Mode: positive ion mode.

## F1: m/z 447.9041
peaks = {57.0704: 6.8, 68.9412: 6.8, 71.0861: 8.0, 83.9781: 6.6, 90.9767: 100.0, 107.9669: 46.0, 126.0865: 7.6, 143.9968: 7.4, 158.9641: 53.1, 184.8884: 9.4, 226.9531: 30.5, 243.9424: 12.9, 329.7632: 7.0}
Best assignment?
Reads as inorganic or metal-containing ion. Retention 551 s.

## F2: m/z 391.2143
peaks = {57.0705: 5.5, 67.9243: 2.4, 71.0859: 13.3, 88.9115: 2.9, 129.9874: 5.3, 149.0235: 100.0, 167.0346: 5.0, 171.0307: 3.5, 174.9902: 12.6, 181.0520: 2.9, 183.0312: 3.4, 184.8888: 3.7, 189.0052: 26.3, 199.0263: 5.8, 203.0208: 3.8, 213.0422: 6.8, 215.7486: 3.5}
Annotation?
Low-mass fragments fit 71.0859 C5H11+, 57.0705 C4H9+. Formula: undetermined. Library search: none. Retention 521 s.

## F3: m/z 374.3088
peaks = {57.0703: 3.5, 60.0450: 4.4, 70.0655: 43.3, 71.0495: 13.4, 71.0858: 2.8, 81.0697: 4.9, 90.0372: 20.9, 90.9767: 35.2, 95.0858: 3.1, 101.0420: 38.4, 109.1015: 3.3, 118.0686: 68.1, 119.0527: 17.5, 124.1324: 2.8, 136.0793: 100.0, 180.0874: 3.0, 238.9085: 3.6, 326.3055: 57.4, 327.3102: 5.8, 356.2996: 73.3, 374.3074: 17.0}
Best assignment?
Precursor loses H2O to 356.2996, CH4S to 326.3055. Low-mass fragments fit 71.0495 C4H7O+, 70.0655 C4H8N+. Candidate ion formulas, none certain: C21H44NO2S+ (84% of fragment height). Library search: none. Retention 468 s.

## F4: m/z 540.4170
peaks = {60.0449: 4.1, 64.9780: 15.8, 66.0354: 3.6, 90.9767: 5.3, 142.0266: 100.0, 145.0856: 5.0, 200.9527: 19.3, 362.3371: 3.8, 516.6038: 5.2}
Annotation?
Candidate ion formulas, none certain: C31H59NO4P+ (59% of fragment height). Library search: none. Retention 495 s.

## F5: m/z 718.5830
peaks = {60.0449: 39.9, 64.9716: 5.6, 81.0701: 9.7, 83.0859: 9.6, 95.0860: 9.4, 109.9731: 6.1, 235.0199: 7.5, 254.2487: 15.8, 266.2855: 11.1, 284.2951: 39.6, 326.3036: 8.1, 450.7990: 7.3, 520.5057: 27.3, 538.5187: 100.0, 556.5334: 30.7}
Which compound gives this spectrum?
A weak lead: HexCer 34:0;O3, C40H79NO9, [M+H]+. Retention 559 s.
Peak formulas, by exact mass: m/z 60.0449 C2H6NO+ | m/z 81.0701 C6H9+ | m/z 83.0859 C6H11+ | m/z 95.0860 C7H11+ | m/z 254.2487 C16H32NO+ | m/z 266.2855 C18H36N+ | m/z 284.2951 C18H38NO+ | m/z 538.5187 C34H68NO3+

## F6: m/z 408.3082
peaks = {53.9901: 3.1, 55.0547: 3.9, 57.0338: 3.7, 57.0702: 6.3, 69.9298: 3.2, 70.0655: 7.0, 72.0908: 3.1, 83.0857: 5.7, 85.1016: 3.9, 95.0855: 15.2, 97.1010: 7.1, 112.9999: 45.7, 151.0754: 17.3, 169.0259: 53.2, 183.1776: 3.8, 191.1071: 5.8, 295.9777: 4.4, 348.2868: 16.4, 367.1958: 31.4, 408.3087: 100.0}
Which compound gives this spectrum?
Precursor loses C2H4O2 to 348.2868. Low-mass fragments fit 97.1010 C7H13+, 95.0855 C7H11+, 85.1016 C6H13+, 83.0857 C6H11+, 70.0655 C4H8N+, 57.0702 C4H9+, 57.0338 C3H5O+, 55.0547 C4H7+. Formula: undetermined. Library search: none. Retention 461 s.

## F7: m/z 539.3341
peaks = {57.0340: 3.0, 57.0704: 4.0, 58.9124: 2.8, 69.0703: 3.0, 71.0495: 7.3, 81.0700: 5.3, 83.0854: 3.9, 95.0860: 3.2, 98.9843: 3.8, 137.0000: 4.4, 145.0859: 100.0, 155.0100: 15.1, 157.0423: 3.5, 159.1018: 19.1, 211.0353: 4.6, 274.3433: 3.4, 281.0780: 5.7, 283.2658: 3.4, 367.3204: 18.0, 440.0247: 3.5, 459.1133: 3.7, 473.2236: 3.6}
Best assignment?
Tentative composition C26H52O9P+. Retention 457 s.
Peak formulas, by exact mass: m/z 57.0704 C4H9+ | m/z 71.0495 C4H7O+ | m/z 81.0700 C6H9+ | m/z 137.0000 C3H6O4P+ | m/z 145.0859 C7H13O3+ | m/z 155.0100 C3H8O5P+ | m/z 159.1018 C8H15O3+ | m/z 281.0780 C10H18O7P+ | m/z 367.3204 C23H43O3+

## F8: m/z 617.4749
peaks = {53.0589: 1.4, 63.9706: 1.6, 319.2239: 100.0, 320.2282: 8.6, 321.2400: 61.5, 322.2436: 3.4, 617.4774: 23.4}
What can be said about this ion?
Likely formula C36H66O6 ([M+Na]+, ion C36H66NaO6+). Retention 504 s.
Peak formulas, by exact mass: m/z 319.2239 C18H32NaO3+ | m/z 321.2400 C18H34NaO3+ | m/z 617.4774 C36H66NaO6+ precursor
